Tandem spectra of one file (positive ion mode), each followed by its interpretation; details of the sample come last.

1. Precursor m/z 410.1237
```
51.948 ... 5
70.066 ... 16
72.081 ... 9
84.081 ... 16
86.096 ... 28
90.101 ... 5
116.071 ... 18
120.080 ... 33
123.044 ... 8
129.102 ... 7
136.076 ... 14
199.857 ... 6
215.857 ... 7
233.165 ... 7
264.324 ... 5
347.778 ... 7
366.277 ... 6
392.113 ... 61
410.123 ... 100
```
Neutral losses: H2O to 392.113. Tentative formulas, best first: C22H20NO7+ 0.89. If right, neutral C22H19NO7, [M+H]+. Assuming C22H20NO7+: assigned ions: 392.113 C22H18NO6+, 136.076 C8H10NO+, 123.044 C7H7O2+, 120.080 C8H10N+, 116.071 C5H10NO2+, 84.081 C5H10N+, 72.081 C4H10N+, 70.066 C4H8N+. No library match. Eluted at 2.8 min.

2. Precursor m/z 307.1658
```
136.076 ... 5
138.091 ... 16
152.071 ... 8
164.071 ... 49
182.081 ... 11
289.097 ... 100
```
Best ion formula, uncertain: C16H23N2O4+. A better scan would help confirm this. Eluted at 2.8 min.

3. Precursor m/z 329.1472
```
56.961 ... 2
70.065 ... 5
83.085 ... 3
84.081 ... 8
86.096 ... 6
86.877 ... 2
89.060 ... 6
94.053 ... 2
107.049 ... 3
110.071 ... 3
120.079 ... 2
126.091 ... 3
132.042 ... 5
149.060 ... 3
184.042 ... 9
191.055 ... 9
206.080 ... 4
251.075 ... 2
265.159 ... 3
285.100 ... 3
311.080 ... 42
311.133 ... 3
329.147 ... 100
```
Composition C16H22N2NaO4+; not identified further. This ion alone may not settle the call. Eluted at 2.8 min.

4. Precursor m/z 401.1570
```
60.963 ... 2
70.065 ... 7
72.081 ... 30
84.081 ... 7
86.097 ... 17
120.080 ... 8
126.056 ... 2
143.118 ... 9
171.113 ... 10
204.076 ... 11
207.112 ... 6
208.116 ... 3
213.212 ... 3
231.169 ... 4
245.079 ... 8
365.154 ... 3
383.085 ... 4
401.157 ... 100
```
Fragments with one fitting formula: 171.113 C8H15N2O2+, 143.118 C7H15N2O+, 120.080 C8H10N+, 86.097 C5H12N+, 84.081 C5H10N+, 72.081 C4H10N+, 70.065 C4H8N+. Possible markers: 120.080 (phenylalanine immonium), 86.097 (leucine or isoleucine immonium), 84.081 (lysine or pipecolate immonium). Tentative formulas, best first: C18H21N6O5+ 0.09. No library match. Eluted at 2.9 min.

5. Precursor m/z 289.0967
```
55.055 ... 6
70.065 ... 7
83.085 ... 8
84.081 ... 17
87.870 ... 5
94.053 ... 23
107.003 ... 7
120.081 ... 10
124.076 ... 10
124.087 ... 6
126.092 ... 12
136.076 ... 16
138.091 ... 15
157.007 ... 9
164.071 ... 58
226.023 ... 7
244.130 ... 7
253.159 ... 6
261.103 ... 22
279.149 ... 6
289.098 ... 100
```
Best ion formula, uncertain: C18H13N2O2+. This ion alone may not settle the call. Eluted at 2.9 min.

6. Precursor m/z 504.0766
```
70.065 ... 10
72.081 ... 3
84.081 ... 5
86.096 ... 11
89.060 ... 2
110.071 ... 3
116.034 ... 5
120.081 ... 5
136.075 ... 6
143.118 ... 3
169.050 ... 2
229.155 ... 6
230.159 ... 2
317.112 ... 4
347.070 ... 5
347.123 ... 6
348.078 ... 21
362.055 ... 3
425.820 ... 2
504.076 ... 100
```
Tentatively O=S(=O)(Nc1ccccn1)c1ccc(Nc2ccc(S(=O)(=O)Nc3ccccn3)cc2)cc1 or a related isomer (C22H19N5O4S2, [M+Na]+). Likely class: Benzene and substituted derivatives. This ion alone may not settle the call. Confidence 0.51. Eluted at 2.9 min.
Peak formulas, by exact mass: 504.076 = precursor; 348.078 = C17H15N3NaO2S+ loss of C5H4N2O2S; 317.112 = C14H15N5O4+•; 169.050 = C8H9O4+; 136.075 = C8H10NO+; 120.081 = C8H10N+; 116.034 = C4H6NO3+; 110.071 = C5H8N3+; 84.081 = C5H10N+; 72.081 = C4H10N+; 70.065 = C4H8N+

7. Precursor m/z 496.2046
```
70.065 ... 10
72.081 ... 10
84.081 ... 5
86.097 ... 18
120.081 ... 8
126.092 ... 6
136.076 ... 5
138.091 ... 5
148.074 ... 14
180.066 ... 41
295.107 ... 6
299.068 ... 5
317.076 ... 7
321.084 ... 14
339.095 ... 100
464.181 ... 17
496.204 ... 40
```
Fragments with one fitting formula: 138.091 C8H12NO+, 126.092 C7H12NO+, 120.081 C8H10N+, 86.097 C5H12N+, 72.081 C4H10N+, 70.065 C4H8N+. Possible markers: 86.097 (leucine or isoleucine immonium). Tentative formulas, best first: C24H31N3NaO7+ 0.27. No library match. Eluted at 2.9 min.

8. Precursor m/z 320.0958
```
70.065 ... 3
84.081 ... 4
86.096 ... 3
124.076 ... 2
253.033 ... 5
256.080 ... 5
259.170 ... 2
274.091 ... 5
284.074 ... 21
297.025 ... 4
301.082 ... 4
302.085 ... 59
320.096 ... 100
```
Neutral losses: H2O to 302.085, 2 H2O to 284.074. Fragments with one fitting formula: 86.096 C5H12N+, 84.081 C5H10N+, 70.065 C4H8N+. No formula scored well. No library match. Eluted at 2.9 min.

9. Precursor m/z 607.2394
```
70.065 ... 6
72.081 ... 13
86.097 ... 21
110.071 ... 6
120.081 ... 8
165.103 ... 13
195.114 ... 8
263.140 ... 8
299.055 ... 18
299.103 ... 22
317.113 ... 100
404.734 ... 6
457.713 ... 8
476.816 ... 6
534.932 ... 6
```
Fragments with one fitting formula: 120.081 C8H10N+, 110.071 C5H8N3+, 86.097 C5H12N+, 72.081 C4H10N+, 70.065 C4H8N+. Possible markers: 86.097 (leucine or isoleucine immonium). No formula scored well. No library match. Eluted at 2.9 min.

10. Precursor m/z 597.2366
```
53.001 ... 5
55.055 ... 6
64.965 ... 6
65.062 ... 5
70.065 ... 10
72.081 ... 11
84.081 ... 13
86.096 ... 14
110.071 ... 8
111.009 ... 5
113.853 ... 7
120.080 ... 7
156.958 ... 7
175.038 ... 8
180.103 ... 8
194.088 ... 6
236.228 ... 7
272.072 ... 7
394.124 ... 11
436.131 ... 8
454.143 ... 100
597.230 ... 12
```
Fragments with one fitting formula: 120.080 C8H10N+, 110.071 C5H8N3+, 86.096 C5H12N+, 84.081 C5H10N+, 72.081 C4H10N+, 70.065 C4H8N+. No formula scored well. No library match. Eluted at 2.9 min.

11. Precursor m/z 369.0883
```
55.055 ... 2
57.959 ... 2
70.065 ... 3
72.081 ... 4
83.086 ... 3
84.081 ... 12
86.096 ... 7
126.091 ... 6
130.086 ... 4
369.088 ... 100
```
Tentative formulas, best first: C10H17N4O11+ 0.61. If right, neutral C10H16N4O11, [M+H]+. Assuming C10H17N4O11+: assigned ions: 130.086 C6H12NO2+, 126.091 C7H12NO+, 86.096 C5H12N+, 84.081 C5H10N+, 83.086 C6H11+, 72.081 C4H10N+, 70.065 C4H8N+, 55.055 C4H7+. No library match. Eluted at 2.9 min.

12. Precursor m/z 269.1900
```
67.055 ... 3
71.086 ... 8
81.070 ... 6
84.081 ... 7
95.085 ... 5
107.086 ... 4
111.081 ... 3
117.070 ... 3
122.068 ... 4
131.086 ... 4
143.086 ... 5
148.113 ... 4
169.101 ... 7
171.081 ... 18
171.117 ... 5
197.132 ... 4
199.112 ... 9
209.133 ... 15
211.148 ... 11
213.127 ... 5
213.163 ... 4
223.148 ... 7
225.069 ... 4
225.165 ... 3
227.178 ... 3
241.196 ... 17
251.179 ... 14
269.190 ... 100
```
Neutral losses: H2O to 251.179, CO to 241.196, C2H6O to 223.148, C4H8 to 213.127. Fragments with one fitting formula: 171.117 C13H15+, 169.101 C13H13+, 143.086 C11H11+, 131.086 C10H11+, 117.070 C9H9+, 111.081 C7H11O+, 107.086 C8H11+, 95.085 C7H11+, 81.070 C6H9+, 71.086 C5H11+, 67.055 C5H7+. No formula scored well. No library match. Eluted at 2.9 min.

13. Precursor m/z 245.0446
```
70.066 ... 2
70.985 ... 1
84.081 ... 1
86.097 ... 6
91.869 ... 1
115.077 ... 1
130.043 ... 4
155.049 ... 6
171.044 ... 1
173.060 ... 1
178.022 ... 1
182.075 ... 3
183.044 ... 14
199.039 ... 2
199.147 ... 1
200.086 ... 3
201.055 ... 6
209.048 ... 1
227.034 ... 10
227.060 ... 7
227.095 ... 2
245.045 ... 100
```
Neutral losses: H2O to 227.034, CO2 to 201.055, CH2O2 to 199.039. Fragments with one fitting formula: 84.081 C5H10N+, 70.066 C4H8N+. Possible markers: 70.066 (proline immonium). No formula scored well. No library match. Eluted at 3.0 min.

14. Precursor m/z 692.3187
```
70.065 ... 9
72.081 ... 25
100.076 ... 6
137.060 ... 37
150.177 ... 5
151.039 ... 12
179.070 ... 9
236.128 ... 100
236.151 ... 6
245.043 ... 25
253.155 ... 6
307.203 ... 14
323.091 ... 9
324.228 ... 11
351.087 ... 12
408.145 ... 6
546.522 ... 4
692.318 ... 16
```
Fragments with one fitting formula: 137.060 C8H9O2+, 100.076 C5H10NO+, 72.081 C4H10N+, 70.065 C4H8N+. No formula scored well. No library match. Eluted at 3.0 min.

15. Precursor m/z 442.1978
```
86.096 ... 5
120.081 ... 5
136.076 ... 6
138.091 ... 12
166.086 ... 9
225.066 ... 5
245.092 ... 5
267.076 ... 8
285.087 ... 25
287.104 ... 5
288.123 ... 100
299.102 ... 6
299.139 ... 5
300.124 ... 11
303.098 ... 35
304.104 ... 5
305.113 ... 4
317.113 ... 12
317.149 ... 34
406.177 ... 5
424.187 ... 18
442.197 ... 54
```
Best ion formula, uncertain: C23H28N3O6+. A better scan would help confirm this. Confidence 0.80. Eluted at 3.0 min.
Peak formulas, by exact mass: 442.197 = precursor; 424.187 = C23H26N3O5+ loss of H2O; 406.177 = C23H24N3O4+ loss of 2 H2O; 317.149 = C17H21N2O4+ loss of C6H7NO2; 317.113 = C16H17N2O5+ loss of C7H11NO; 305.113 = C15H17N2O5+ loss of C8H11NO; 303.098 = C15H15N2O5+ loss of C8H13NO; 300.124 = C17H18NO4+ loss of C6H10N2O2; 299.139 = C17H19N2O3+ loss of C6H9NO3; 299.102 = C16H15N2O4+ loss of C7H13NO2; 288.123 = C16H18NO4+ loss of C7H10N2O2; 287.104 = C15H15N2O4+ loss of C8H13NO2; 285.087 = C15H13N2O4+ loss of C8H15NO2; 267.076 = C15H11N2O3+ loss of C8H17NO3; 245.092 = C13H13N2O3+ loss of C10H15NO3; 225.066 = C13H9N2O2+; 166.086 = C9H12NO2+; 138.091 = C8H12NO+; 136.076 = C8H10NO+; 120.081 = C8H10N+; 86.096 = C5H12N+

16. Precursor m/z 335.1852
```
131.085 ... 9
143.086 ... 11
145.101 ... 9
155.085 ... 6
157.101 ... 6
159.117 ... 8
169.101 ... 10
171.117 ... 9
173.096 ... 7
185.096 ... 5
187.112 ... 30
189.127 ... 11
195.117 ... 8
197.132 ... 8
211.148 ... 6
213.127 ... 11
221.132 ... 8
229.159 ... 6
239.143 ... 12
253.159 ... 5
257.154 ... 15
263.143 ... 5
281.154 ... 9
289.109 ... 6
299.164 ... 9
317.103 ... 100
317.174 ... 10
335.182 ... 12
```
Likely formula C19H26O5 ([M+H]+, ion C19H27O5+). Confidence 0.71. Eluted at 3.0 min.
Peak formulas, by exact mass: 335.182 = precursor; 317.174 = C19H25O4+ loss of H2O; 299.164 = C19H23O3+ loss of 2 H2O; 281.154 = C19H21O2+ loss of 3 H2O; 263.143 = C19H19O+ loss of H8O4; 257.154 = C17H21O2+ loss of C2H6O3; 253.159 = C18H21O+ loss of CH6O4; 239.143 = C17H19O+ loss of C2H8O4; 229.159 = C16H21O+ loss of C3H6O4; 221.132 = C17H17+ loss of C2H10O5; 213.127 = C15H17O+ loss of C4H10O4; 211.148 = C16H19+ loss of C3H8O5; 197.132 = C15H17+ loss of C4H10O5; 189.127 = C13H17O+ loss of C6H10O4; 187.112 = C13H15O+ loss of C6H12O4; 185.096 = C13H13O+ loss of C6H14O4; 173.096 = C12H13O+ loss of C7H14O4; 171.117 = C13H15+ loss of C6H12O5; 169.101 = C13H13+ loss of C6H14O5; 159.117 = C12H15+ loss of C7H12O5; 157.101 = C12H13+ loss of C7H14O5; 155.085 = C12H11+ loss of C7H16O5; 145.101 = C11H13+ loss of C8H14O5; 143.086 = C11H11+ loss of C8H16O5; 131.085 = C10H11+

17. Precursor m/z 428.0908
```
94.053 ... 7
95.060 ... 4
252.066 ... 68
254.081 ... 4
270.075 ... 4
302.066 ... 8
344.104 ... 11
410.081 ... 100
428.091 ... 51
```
Neutral losses: H2O to 410.081. Tentative formulas, best first: C20H18N3O6S+ 0.87. If right, neutral C20H17N3O6S, [M+H]+. Assuming C20H18N3O6S+: assigned ions: 410.081 C20H16N3O5S+, 344.104 C20H14N3O3+, 302.066 C15H12NO6+, 95.060 C5H7N2+. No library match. Eluted at 3.0 min.

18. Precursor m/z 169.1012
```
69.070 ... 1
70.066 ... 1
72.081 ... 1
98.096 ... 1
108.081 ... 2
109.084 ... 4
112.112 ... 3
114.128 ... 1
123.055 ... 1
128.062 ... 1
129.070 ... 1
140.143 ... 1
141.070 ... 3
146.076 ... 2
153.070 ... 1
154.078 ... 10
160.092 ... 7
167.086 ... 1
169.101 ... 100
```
Best ion formula, uncertain: C13H13+. Eluted at 3.0 min.

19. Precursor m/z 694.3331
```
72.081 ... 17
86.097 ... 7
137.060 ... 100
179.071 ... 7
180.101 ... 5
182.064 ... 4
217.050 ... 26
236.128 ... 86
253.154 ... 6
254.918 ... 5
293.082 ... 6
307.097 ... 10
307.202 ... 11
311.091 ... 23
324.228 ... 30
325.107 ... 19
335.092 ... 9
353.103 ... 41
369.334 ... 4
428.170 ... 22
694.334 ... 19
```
Fragments with one fitting formula: 86.097 C5H12N+, 72.081 C4H10N+. No formula scored well. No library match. Eluted at 3.1 min.

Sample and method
Source: Homo sapiens
Mass spectrometer: Q Exactive
Time: 14 days after diet start
Material: feces
Treatment: Rox diet
Clinical group: rheumatoid arthritis
Title: Pilot Data - Human Rheumatoid arthritis
Tags: blood serum, blood plasma, fecal, human, metabolomics
Accession: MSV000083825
